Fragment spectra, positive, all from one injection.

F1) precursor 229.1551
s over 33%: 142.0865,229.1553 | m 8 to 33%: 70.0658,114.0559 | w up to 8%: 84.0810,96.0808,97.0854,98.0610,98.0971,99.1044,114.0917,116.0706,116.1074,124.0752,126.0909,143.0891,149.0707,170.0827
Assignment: Tentatively Tmap, CC(C(=O)N1CCCC1C(=O)[O-])[N+](C)(C)C (C11H21N2O3, [M]+). (p = 0.68). RT 0.3 min.
Candidates, with the chance of each: Tmap, CC(C(=O)N1CCCC1C(=O)[O-])[N+](C)(C)C as [M]+ 0.68; C[N+](C)(C)CCC(=O)N1CCCC1C(=O)O as [M]+ (in silico) 0.03; something else 0.29
Peaks: 229.1553 C11H21N2O3+ (precursor); 142.0865 C7H12NO2+ (loss of C4H9NO); 124.0752 C7H10NO+ (loss of C4H11NO2); 116.1074 C6H14NO+ (loss of C5H7NO2); 114.0917 C6H12NO+ (loss of C5H9NO2); 114.0559 C5H8NO2+ (loss of C6H13NO); 96.0808 C6H10N+ (loss of C5H11NO3); 70.0658 C4H8N+ (loss of C7H13NO3)

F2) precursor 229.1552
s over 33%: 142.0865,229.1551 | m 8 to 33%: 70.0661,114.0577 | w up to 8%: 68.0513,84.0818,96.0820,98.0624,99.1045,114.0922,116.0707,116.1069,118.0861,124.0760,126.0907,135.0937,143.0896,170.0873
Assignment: Tentatively Tmap, CC(C(=O)N1CCCC1C(=O)[O-])[N+](C)(C)C (C11H21N2O3, [M]+). (p = 0.68). RT 0.3 min.
Candidates, with the chance of each: Tmap, CC(C(=O)N1CCCC1C(=O)[O-])[N+](C)(C)C as [M]+ 0.68; C[N+](C)(C)CCC(=O)N1CCCC1C(=O)O as [M]+ (in silico) 0.03; something else 0.29
Peaks: 229.1551 C11H21N2O3+ (precursor); 142.0865 C7H12NO2+ (loss of C4H9NO); 124.0760 C7H10NO+ (loss of C4H11NO2); 114.0922 C6H12NO+ (loss of C5H9NO2); 96.0820 C6H10N+ (loss of C5H11NO3); 70.0661 C4H8N+ (loss of C7H13NO3)

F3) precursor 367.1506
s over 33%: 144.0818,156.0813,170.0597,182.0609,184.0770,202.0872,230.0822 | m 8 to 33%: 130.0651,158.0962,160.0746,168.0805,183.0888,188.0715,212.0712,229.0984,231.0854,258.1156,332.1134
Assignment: Possibly a dimer of the ion at 184.0770. Neutral losses: H2O + NH3 to 332.1134. Low-mass fragments fit 156.0813 C11H10N+, 130.0651 C9H8N+. Formula: undetermined. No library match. RT 0.5 min.

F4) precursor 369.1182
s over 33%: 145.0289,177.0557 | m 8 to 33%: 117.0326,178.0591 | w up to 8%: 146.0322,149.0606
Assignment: Tentatively 3-O-Feruloylquinic acid, COc1cc(C=CC(=O)OC2CC(O)(C(=O)O)CC(O)C2O)ccc1O (C17H20O9, [M+H]+). Class: Organooxygen compounds. (p = 0.68). RT 2.9 min.
Candidates for C17H20O9 [M+H]+, with the chance of each: 3-O-Feruloylquinic acid, COc1cc(C=CC(=O)OC2CC(O)(C(=O)O)CC(O)C2O)ccc1O 0.68; COc1ccc(C=CC(=O)OC2CC(O)(C(=O)O)CC(O)C2O)cc1O 0.08; 4-Feruloylquinic acid, COc1cc(C=CC(=O)OC2C(O)CC(O)(C(=O)O)CC2O)ccc1O 0.04; something else 0.20
Peaks: 177.0557 C10H9O3+ (loss of C7H12O6); 149.0606 C9H9O2+; 145.0289 C9H5O2+

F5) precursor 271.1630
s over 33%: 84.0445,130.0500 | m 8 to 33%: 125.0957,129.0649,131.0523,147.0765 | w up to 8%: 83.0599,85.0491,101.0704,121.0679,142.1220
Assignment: Low-mass fragments fit 147.0765 C5H11N2O3+. Formula: undetermined. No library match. RT 3.4 min.

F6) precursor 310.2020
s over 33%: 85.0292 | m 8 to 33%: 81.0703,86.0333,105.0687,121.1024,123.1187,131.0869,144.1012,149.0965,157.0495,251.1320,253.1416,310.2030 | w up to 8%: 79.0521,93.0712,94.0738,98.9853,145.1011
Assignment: The ion is C17H28NO4+. Class: Fatty Acyls. A better scan would help confirm this. (p = 0.97). RT 3.9 min.
Peaks: 310.2030 C17H28NO4+ (precursor); 157.0495 C7H9O4+ (loss of C10H19N); 149.0965 C10H13O+ (loss of C7H15NO3); 145.1011 C11H13+ (loss of C6H15NO4); 121.1024 C9H13+ (loss of C8H15NO4); 85.0292 C4H5O2+; 81.0703 C6H9+

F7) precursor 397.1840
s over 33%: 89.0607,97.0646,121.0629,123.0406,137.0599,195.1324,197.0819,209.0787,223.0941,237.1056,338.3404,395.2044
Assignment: Tentative composition C18H30NaO8+. (p = 0.56). RT 10.0 min.
Peaks: 223.0941 C10H16NaO4+ (loss of C8H14O4); 209.0787 C9H14NaO4+ (loss of C9H16O4); 197.0819 C10H13O4+; 137.0599 C8H9O2+; 121.0629 C6H10NaO+; 97.0646 C6H9O+; 89.0607 C4H9O2+

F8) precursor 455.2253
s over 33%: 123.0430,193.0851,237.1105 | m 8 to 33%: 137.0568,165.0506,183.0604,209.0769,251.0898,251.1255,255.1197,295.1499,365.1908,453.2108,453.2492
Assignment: Formula: undetermined. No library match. RT 10.7 min.

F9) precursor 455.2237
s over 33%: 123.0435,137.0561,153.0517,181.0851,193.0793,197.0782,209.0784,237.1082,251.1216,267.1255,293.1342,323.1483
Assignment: Tentative composition C23H31N6O2S+. A better scan would help confirm this. (p = 0.68). RT 10.8 min.
Peaks: 267.1255 C15H15N4O+ (loss of C8H16N2OS); 251.1216 C13H19N2OS+; 209.0784 C7H9N6O2+; 197.0782 C6H9N6O2+; 193.0793 C10H13N2S+; 181.0851 C8H11N3O2+•; 123.0435 C7H7O2+

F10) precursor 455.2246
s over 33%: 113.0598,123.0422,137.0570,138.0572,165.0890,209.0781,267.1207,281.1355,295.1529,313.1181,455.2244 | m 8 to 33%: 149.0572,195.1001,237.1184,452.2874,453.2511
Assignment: Tentative composition C23H31N6O2S+. A better scan would help confirm this. (p = 0.51). RT 10.9 min.
Peaks: 455.2244 C23H31N6O2S+ (precursor); 267.1207 C18H19S+ (loss of C5H12N6O2); 237.1184 C11H17N4S+; 209.0781 C7H9N6O2+; 195.1001 C7H11N6O+; 165.0890 C6H9N6+; 113.0598 C6H9O2+

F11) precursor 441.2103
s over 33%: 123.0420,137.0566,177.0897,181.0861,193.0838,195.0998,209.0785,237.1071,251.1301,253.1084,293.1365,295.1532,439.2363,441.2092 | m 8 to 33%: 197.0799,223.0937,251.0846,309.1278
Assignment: Neutral losses: C6H10O4 to 295.1532. Formula: undetermined. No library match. RT 11.8 min.

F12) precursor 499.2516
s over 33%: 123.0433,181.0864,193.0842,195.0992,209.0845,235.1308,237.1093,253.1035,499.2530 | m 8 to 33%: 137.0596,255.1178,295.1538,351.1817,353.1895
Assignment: Formula: undetermined. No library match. RT 11.9 min.

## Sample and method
Source: Homo sapiens
Acquired on: maXis
Material: urine
Treatment: storage in freezer for 1 month
Project: Urine Storage Study 5.16.22
Accession: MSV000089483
